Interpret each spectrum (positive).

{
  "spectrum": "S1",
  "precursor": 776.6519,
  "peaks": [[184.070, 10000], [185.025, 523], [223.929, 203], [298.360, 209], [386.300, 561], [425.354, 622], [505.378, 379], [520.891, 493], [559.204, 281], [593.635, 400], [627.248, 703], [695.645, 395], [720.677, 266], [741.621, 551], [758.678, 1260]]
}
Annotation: Composition C44H91NO7P+; not identified further. Eluted at 4003 s.

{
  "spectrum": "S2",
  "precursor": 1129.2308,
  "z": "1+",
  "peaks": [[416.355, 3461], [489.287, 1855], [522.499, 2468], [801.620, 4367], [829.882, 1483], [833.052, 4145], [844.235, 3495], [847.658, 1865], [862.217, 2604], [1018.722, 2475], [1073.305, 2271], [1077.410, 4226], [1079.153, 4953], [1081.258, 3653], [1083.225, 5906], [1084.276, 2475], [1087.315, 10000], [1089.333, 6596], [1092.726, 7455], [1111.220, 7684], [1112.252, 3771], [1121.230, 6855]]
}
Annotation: Precursor loses H2O to 1111.220, CH2O2 to 1083.225. No confident formula. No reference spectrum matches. Eluted at 4575 s.

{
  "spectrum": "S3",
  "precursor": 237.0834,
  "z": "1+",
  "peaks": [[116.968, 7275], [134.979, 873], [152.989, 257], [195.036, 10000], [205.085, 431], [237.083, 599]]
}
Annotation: Reads as calcium adduct ion (CaC8H21O3S+). Estimated probability 0.93. Eluted at 4124 s.

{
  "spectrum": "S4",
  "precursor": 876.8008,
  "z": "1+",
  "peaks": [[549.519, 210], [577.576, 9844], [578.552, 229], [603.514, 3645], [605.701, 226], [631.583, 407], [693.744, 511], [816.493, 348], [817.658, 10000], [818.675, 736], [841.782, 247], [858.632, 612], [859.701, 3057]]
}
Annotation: Tentative composition C55H106NO6+. Some main peaks are unassigned, so the spectrum may be mixed. Eluted at 4883 s.

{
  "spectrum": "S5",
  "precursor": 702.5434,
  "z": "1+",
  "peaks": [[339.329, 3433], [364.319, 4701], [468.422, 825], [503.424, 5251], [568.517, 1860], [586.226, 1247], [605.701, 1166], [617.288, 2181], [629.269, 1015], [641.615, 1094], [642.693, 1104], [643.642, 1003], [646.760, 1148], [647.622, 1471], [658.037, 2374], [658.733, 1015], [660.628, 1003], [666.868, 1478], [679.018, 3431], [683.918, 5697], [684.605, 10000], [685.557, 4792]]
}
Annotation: Tentative composition C39H77NO7P+. Eluted at 4662 s.

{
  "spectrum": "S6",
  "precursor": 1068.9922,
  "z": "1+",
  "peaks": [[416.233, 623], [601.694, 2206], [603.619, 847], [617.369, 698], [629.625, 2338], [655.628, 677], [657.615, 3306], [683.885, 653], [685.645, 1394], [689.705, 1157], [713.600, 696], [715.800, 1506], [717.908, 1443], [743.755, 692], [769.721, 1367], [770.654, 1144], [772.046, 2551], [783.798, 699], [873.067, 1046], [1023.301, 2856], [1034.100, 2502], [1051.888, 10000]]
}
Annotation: Tentative composition C69H130NO6+. A better scan would help confirm this. Eluted at 4434 s.

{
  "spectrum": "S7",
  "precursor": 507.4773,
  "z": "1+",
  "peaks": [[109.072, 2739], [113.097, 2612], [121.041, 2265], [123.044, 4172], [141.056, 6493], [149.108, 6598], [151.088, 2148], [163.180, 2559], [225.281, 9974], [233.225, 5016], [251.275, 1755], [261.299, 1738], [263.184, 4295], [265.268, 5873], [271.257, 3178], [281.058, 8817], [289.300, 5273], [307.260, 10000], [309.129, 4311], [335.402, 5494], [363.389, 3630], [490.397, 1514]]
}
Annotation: Small ions: 123.044 C7H7O2+, 113.097 C7H13O+. No confident formula. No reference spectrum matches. Eluted at 4178 s.

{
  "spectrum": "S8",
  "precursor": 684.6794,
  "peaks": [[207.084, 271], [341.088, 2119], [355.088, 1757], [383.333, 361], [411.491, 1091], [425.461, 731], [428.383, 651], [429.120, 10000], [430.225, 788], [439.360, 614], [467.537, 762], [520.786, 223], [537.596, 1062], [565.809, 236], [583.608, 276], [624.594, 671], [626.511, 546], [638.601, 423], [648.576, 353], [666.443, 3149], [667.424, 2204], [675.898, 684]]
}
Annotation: Reads as siloxane background ion. A better scan would help confirm this. Estimated probability 0.93. Eluted at 4047 s.

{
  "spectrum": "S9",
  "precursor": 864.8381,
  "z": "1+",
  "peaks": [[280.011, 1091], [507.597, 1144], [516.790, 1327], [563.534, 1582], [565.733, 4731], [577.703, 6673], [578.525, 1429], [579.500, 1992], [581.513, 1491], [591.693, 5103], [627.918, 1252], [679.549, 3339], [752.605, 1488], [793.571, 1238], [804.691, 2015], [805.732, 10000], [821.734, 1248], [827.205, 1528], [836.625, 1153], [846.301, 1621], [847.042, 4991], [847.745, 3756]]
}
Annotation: Tentative composition C55H110NO5+. Eluted at 4553 s.

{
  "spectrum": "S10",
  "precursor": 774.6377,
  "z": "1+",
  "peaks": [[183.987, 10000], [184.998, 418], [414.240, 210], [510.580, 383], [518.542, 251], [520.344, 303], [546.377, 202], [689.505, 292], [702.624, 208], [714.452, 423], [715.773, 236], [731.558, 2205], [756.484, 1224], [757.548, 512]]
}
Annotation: Tentative composition C44H89NO7P+. Eluted at 4742 s.

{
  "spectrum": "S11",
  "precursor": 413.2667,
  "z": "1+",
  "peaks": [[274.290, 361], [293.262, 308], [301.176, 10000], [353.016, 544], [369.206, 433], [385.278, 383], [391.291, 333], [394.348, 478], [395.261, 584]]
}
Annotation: Tentative composition C24H38NaO4+. Estimated probability 0.54. Eluted at 5220 s.

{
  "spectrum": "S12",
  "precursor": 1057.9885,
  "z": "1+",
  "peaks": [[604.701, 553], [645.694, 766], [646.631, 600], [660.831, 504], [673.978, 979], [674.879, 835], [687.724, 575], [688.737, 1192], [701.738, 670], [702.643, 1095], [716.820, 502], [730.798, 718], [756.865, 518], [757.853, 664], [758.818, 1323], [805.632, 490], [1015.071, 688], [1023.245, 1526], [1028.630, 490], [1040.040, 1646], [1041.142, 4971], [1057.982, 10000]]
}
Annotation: Tentative composition C67H129N2O6+. Another ion of the same compound would help confirm this. Eluted at 4436 s.

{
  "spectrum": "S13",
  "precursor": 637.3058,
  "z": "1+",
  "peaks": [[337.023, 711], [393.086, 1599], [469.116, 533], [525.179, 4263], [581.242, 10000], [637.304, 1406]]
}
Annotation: Precursor loses C4H8 to 581.242. Tentative formulas, best first: C28H46N4NaO11+ (100% of fragment height). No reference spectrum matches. Eluted at 4747 s.

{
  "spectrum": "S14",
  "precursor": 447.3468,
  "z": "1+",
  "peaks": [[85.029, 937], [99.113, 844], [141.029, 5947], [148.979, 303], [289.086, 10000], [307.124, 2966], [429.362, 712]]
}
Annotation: Small ions: 141.029 C5H5N2O3+, 85.029 C4H5O2+. No confident formula. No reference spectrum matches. Eluted at 4487 s.

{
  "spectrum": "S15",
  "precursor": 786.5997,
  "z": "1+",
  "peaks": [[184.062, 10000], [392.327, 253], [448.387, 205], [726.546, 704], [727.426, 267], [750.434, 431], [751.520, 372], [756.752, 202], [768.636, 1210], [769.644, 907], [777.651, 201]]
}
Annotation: Tentative composition C44H85NO8P+. Some main peaks are unassigned, so the spectrum may be mixed. Eluted at 4884 s.

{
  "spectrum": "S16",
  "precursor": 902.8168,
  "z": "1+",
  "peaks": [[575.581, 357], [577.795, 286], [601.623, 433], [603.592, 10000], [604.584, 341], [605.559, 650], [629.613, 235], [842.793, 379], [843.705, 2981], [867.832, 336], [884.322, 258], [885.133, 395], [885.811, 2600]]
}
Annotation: Composition C57H108NO6+; not identified further. Eluted at 4832 s.

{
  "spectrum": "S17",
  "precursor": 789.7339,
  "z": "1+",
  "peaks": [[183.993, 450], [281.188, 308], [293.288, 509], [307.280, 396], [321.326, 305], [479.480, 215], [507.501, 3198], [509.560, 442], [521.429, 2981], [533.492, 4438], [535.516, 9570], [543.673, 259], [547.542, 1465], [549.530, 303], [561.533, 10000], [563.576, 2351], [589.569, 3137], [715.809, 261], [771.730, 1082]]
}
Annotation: Fragments: 563.576 C38H75O2+, 533.492 C35H65O3+. Composition C51H97O5+; not identified further. Some main peaks are unassigned, so the spectrum may be mixed. Eluted at 4228 s.

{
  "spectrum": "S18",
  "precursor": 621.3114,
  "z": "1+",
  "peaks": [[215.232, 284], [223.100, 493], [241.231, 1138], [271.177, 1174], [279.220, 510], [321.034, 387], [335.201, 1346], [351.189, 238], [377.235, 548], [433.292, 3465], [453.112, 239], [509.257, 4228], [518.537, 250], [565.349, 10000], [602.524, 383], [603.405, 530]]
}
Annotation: Composition C33H51O7P2+; not identified further. A better scan would help confirm this. Eluted at 4763 s.

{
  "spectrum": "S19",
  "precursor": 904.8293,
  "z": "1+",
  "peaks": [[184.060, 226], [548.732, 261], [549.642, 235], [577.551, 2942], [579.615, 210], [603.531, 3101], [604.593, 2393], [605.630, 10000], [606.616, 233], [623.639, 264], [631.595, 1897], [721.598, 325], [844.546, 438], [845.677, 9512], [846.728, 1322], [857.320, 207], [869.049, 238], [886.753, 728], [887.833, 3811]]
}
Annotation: Composition C57H110NO6+; not identified further. A better scan would help confirm this. Eluted at 4646 s.

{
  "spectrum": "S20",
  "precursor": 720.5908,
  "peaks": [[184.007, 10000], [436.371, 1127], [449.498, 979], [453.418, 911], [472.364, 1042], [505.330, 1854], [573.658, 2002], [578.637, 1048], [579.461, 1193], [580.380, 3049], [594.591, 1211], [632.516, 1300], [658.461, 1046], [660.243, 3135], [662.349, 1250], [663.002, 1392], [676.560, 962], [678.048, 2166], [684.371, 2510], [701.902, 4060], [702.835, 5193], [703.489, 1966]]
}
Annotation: Tentative composition C40H83NO7P+. Eluted at 5405 s.

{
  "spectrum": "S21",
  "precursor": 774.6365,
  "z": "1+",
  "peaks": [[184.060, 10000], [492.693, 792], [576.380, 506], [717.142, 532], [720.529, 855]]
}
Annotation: Likely the lipid PC O-36:1 (C44H88NO7P, [M+H]+). Estimated probability 0.81. Eluted at 4237 s.

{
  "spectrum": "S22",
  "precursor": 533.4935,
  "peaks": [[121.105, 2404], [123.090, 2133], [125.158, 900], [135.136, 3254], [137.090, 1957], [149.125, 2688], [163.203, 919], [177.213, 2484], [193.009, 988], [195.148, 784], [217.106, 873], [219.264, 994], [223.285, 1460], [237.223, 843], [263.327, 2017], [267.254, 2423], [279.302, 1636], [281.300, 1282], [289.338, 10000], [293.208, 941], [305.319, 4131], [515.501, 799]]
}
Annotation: Tentative composition C35H65O3+. A better scan would help confirm this. Some main peaks are unassigned, so the spectrum may be mixed. Eluted at 4229 s.

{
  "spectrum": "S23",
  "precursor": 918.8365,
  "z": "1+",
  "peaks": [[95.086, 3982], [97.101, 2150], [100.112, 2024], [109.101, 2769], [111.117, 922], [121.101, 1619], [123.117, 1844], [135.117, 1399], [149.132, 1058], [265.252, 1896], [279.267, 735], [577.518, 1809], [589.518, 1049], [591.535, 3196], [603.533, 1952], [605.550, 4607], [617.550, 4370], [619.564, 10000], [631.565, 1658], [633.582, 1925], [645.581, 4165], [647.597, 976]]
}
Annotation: Small ions: 123.117 C9H15+, 109.101 C8H13+, 100.112 C6H14N+, 97.101 C7H13+, 95.086 C7H11+. No confident formula. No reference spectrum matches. Eluted at 4316 s.

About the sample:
Species: Homo sapiens
Mass spectrometer: LTQ Orbitrap Velos
Time: 48 h
Extract: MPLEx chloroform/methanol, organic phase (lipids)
Treatment: mock infection
Method: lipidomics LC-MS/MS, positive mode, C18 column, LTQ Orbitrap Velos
Strain: Calu-3
Material: cultured lung cells, lipid extract
Project: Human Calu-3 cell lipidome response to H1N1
Keywords: omics, lipidomics, H7N9
